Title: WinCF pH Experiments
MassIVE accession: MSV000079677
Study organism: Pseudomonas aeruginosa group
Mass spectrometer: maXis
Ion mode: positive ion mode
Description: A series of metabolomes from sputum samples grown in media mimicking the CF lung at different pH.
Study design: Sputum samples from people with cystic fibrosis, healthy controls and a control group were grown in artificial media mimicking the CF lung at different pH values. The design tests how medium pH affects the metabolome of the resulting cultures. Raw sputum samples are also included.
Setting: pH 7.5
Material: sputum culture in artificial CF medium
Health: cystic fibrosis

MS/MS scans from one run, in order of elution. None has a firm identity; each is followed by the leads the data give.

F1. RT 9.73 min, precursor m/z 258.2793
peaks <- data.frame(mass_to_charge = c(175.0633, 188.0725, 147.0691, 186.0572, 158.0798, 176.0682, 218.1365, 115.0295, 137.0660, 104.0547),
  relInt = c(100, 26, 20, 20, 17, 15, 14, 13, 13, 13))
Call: Best ion formula, uncertain: C16H36NO+. Much of the strong signal is not assigned to this ion.

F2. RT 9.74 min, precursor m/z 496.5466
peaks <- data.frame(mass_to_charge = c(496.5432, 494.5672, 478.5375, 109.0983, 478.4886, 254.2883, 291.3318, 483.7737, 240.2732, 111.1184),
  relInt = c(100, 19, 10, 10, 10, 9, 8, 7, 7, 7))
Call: Best ion formula, uncertain: C33H70NO+. A better scan would help confirm this.

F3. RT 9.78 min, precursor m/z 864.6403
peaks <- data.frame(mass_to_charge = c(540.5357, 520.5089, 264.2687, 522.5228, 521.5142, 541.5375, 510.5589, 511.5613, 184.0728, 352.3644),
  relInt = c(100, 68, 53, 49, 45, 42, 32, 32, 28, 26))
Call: Likely formula C46H89NO13 ([M+H]+, ion C46H90NO13+). Class: Sphingolipids.
Peak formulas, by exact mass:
- 184.0728 = C9H12O4+•
- 264.2687 = C18H34N+
- 510.5589 = C34H72NO+
- 520.5089 = C34H66NO2+
- 522.5228 = C34H68NO2+
- 540.5357 = C34H70NO3+

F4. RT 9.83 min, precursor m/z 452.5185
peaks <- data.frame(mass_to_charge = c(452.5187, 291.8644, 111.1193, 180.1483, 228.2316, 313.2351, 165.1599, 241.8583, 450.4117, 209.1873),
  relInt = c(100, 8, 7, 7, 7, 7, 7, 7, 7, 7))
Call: Best ion formula, uncertain: C31H66N+. A better scan would help confirm this.

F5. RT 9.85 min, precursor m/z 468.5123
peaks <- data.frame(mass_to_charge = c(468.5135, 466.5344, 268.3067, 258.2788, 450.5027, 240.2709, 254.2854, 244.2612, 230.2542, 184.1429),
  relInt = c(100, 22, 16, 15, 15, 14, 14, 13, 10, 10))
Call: Best ion formula, uncertain: C31H66NO+. A better scan would help confirm this.

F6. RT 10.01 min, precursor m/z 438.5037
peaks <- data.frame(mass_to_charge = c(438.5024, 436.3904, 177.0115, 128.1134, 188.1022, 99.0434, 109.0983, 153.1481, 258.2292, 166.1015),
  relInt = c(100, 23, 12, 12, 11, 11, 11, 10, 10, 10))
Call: Best ion formula, uncertain: C30H64N+. A better scan would help confirm this. Much of the strong signal is not assigned to this ion.

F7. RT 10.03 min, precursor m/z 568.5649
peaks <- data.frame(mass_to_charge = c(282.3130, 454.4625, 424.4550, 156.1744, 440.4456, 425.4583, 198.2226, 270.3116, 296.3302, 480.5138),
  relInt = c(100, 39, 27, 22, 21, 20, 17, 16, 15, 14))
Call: Best ion formula, uncertain: C36H74NO3+. A better scan would help confirm this.

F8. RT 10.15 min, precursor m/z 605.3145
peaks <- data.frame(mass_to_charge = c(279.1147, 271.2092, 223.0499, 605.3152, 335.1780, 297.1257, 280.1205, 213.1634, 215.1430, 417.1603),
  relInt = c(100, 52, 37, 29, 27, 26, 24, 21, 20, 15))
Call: Tentatively Bis (2,4-di-tert-butylphenyl) pentaerythritol diphosphite, CC(C)(C)c1ccc(OP2OCC3(CO2)COP(Oc2ccc(C(C)(C)C)cc2C(C)(C)C)OC3)c(C(C)(C)C)c1 (C33H50O6P2, [M+H]+). Class: Benzene and substituted derivatives.
Peak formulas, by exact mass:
- 213.1634 = C16H21+
- 215.1430 = C15H19O+
- 223.0499 = C4H17O6P2+
- 335.1780 = C19H28O3P+
- 417.1603 = C19H31O6P2+
- 605.3152 = precursor
Structure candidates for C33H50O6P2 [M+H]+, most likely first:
- Bis (2,4-di-tert-butylphenyl) pentaerythritol diphosphite, CC(C)(C)c1ccc(OP2OCC3(CO2)COP(Oc2ccc(C(C)(C)C)cc2C(C)(C)C)OC3)c(C(C)(C)C)c1, p=0.50
- CC(C)Cc1ccc(OP2OCC3(COP(Oc4ccc(C(C)(C)C)cc4CC(C)C)OC3)CO2)c(C(C)(C)C)c1, p=0.06
- CC(C)(C)c1cccc(C(C)(C)C)c1OP1OCC2(CO1)COP(Oc1c(C(C)(C)C)cccc1C(C)(C)C)OC2, p=0.05
- CC(C)Cc1cc(C(C)(C)C)ccc1OP1OCC2(CO1)COP(Oc1ccc(C(C)(C)C)cc1C(C)(C)C)OC2, p=0.03
- none of these, p=0.36
